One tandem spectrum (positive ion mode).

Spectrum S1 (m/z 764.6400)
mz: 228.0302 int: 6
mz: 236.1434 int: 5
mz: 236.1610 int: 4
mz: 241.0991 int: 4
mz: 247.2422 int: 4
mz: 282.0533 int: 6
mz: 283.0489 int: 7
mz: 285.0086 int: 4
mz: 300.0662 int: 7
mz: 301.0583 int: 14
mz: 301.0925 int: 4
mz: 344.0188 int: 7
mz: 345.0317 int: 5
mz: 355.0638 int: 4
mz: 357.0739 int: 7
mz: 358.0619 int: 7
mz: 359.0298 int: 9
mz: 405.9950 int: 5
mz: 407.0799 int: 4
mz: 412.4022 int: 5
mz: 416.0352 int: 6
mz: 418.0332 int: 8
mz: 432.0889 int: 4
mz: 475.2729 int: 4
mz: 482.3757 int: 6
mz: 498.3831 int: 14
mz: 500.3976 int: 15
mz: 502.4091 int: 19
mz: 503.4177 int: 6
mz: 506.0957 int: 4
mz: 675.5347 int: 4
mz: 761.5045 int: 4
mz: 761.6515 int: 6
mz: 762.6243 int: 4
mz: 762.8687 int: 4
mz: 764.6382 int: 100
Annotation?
Best ion formula, uncertain: C46H86NO7+. Retention time: 676 s.

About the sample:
MS platform: maXis
Study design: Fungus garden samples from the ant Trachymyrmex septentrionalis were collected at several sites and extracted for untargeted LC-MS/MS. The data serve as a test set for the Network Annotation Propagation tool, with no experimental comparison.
Method: C18 reversed phase, ESI, maXis Q-TOF
Run type: blank
Title: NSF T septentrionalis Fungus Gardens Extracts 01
